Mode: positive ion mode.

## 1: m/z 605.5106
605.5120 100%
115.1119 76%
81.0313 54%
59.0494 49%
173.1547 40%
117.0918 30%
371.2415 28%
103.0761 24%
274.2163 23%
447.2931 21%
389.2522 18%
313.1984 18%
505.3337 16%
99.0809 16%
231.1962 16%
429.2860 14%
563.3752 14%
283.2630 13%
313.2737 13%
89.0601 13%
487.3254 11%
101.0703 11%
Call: By mass alone: 117.0918 C6H13O2+, 115.1119 C7H15O+, 103.0761 C5H11O2+, 99.0809 C6H11O+, 89.0601 C4H9O2+, 59.0494 C3H7O+. Formula: undetermined. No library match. Observed at 39.3 min.

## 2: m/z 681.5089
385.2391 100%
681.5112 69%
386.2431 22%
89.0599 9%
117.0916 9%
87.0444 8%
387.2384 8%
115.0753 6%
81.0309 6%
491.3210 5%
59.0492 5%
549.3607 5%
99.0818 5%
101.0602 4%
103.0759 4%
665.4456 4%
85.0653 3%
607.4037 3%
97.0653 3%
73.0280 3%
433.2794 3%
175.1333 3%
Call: By mass alone: 117.0916 C6H13O2+, 115.0753 C6H11O2+, 89.0599 C4H9O2+, 87.0444 C4H7O2+. Formula: undetermined. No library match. Observed at 39.3 min.

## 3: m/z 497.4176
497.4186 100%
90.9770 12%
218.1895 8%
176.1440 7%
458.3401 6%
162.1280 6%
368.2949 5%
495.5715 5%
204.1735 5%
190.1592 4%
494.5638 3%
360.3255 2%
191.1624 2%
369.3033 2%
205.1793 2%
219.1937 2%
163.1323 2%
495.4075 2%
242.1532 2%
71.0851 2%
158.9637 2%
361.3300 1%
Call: By mass alone: 162.1280 C11H16N+, 71.0851 C5H11+. Formula: undetermined. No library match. Observed at 39.3 min.

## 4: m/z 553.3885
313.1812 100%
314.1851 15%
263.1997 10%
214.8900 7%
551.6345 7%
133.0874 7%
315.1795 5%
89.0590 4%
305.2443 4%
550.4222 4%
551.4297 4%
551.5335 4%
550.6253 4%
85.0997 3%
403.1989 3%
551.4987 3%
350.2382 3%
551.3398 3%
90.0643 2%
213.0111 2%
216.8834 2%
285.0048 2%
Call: Ion formula probably C30H58NaO5S+. Estimated probability 0.71. Observed at 39.4 min.
Fragment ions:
313.1812: C15H30NaO3S+
263.1997: C15H28NaO2+
Chance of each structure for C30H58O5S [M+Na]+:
Didodecyl 3,3'-sulphinylbispropionate, CCCCCCCCCCCCOC(=O)CC[S+]([O-])CCC(=O)OCCCCCCCCCCCC (37%)
not listed (63%)

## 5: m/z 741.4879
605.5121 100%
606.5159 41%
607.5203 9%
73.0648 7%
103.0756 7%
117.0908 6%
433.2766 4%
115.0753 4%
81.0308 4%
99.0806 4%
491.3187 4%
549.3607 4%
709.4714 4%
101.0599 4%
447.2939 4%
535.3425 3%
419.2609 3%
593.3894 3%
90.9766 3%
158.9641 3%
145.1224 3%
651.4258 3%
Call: By mass alone: 103.0756 C5H11O2+, 73.0648 C4H9O+. Formula: undetermined. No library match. Observed at 39.4 min.

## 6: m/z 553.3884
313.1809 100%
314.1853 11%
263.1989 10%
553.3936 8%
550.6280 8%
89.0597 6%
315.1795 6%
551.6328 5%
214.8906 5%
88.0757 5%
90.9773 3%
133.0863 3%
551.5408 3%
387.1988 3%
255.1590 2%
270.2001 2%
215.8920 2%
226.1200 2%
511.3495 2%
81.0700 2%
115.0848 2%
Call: Ion formula probably C30H58NaO5S+. Estimated probability 0.67. Observed at 39.4 min.
Fragment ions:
553.3936: C30H58NaO5S+ (precursor)
313.1809: C15H30NaO3S+
263.1989: C15H28NaO2+
Chance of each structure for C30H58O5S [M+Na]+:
Didodecyl 3,3'-sulphinylbispropionate, CCCCCCCCCCCCOC(=O)CC[S+]([O-])CCC(=O)OCCCCCCCCCCCC (35%)
not listed (65%)

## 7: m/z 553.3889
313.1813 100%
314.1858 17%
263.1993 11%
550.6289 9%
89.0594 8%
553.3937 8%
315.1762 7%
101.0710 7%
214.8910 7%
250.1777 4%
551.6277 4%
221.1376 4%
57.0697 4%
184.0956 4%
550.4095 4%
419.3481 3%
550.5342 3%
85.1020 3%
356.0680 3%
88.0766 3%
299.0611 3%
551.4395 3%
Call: Ion formula probably C30H58NaO5S+. Estimated probability 0.71. Observed at 39.4 min.
Fragment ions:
553.3937: C30H58NaO5S+ (precursor)
313.1813: C15H30NaO3S+
263.1993: C15H28NaO2+
Chance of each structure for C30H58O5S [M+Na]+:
Didodecyl 3,3'-sulphinylbispropionate, CCCCCCCCCCCCOC(=O)CC[S+]([O-])CCC(=O)OCCCCCCCCCCCC (37%)
not listed (63%)

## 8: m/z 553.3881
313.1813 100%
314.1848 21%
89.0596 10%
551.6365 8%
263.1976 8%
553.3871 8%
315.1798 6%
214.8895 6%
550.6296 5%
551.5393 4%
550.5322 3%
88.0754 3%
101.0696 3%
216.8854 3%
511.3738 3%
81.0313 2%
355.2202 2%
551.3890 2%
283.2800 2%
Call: Ion formula probably C30H58NaO5S+. Estimated probability 0.67. Observed at 39.4 min.
Fragment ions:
553.3871: C30H58NaO5S+ (precursor)
313.1813: C15H30NaO3S+
263.1976: C15H28NaO2+
Chance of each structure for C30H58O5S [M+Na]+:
Didodecyl 3,3'-sulphinylbispropionate, CCCCCCCCCCCCOC(=O)CC[S+]([O-])CCC(=O)OCCCCCCCCCCCC (35%)
not listed (65%)

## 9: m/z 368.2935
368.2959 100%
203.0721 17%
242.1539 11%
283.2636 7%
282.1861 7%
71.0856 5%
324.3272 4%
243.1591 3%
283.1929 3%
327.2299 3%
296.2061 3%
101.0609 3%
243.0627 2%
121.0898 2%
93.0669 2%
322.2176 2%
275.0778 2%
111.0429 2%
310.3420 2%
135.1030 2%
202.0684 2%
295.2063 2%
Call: By mass alone: 71.0856 C5H11+. Formula: undetermined. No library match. Observed at 39.5 min.

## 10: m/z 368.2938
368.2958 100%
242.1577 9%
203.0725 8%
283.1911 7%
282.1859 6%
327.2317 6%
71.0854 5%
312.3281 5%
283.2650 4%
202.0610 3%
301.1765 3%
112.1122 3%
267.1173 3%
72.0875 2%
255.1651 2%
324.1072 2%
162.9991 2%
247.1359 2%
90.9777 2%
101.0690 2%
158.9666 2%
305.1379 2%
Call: By mass alone: 112.1122 C7H14N+, 71.0854 C5H11+. Formula: undetermined. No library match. Observed at 39.5 min.

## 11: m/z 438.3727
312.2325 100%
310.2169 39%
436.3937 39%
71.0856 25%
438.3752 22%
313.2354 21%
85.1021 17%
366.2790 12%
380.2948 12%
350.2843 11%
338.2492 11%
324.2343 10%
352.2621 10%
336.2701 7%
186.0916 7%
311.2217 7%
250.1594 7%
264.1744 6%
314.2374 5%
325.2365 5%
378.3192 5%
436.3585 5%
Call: C30H48NO+; most likely C30H47NO as [M+H]+. No structure assigned. Estimated probability 0.78. Observed at 39.7 min.
Fragment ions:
438.3752: C30H48NO+ (precursor)
380.2948: C26H38NO+ (C4H10 lost)
366.2790: C25H36NO+ (C5H12 lost)
350.2843: C25H36N+ (C5H12O lost)
338.2492: C23H32NO+ (C7H16 lost)
336.2701: C24H34N+ (C6H14O lost)
312.2325: C21H30NO+ (C9H18 lost)
310.2169: C21H28NO+ (C9H20 lost)
186.0916: C12H12NO+
85.1021: C6H13+
71.0856: C5H11+

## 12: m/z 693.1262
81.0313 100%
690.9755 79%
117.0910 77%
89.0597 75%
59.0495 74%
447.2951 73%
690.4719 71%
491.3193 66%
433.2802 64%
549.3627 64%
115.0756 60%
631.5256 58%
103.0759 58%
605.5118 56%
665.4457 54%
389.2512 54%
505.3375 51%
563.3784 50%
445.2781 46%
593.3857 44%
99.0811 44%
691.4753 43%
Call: By mass alone: 117.0910 C6H13O2+, 115.0756 C6H11O2+, 103.0759 C5H11O2+, 99.0811 C6H11O+, 89.0597 C4H9O2+, 59.0495 C3H7O+. Formula: undetermined. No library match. Observed at 39.8 min.

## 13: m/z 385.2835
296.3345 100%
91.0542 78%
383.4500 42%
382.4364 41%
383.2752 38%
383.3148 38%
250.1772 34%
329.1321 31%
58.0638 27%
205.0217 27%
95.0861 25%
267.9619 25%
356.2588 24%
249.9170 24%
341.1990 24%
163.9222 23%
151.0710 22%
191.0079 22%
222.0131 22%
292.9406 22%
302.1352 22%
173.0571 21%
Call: By mass alone: 95.0861 C7H11+, 91.0542 C7H7+. Formula: undetermined. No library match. Observed at 39.8 min.

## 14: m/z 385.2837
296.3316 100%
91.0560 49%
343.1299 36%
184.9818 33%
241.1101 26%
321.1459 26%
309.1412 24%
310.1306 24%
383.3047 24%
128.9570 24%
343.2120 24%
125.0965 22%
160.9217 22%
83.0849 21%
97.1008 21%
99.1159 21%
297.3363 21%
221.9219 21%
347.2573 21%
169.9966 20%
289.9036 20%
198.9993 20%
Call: By mass alone: 125.0965 C8H13O+, 97.1008 C7H13+. Formula: undetermined. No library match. Observed at 39.9 min.

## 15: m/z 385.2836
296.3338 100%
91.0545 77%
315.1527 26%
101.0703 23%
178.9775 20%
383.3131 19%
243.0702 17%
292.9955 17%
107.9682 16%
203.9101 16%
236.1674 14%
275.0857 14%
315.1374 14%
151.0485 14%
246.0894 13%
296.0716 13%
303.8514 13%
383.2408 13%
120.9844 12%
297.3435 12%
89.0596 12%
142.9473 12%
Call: By mass alone: 91.0545 C7H7+, 89.0596 C4H9O2+. Formula: undetermined. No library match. Observed at 39.9 min.

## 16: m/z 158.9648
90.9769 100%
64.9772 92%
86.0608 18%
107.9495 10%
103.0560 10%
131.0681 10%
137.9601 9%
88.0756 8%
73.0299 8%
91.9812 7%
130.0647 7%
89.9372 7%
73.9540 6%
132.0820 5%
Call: Formula: undetermined. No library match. Observed at 39.9 min.

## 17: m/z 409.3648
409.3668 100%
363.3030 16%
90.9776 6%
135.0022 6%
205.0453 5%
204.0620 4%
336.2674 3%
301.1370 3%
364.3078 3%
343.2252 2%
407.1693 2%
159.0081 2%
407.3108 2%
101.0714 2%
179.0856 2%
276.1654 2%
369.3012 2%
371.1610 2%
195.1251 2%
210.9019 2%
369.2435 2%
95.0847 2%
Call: By mass alone: 101.0714 C4H9N2O+. Formula: undetermined. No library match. Observed at 40.0 min.

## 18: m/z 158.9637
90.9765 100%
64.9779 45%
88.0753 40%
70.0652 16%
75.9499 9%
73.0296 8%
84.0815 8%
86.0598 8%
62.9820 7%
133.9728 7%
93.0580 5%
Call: Reads as inorganic or metal-containing ion. Estimated probability 0.80. Observed at 40.0 min.

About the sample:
Organism: Streptomyces
Mass spectrometer: maXis
Preparation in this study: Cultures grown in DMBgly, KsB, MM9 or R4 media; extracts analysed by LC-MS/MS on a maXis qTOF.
Medium: R4
Strain: DH12
Title: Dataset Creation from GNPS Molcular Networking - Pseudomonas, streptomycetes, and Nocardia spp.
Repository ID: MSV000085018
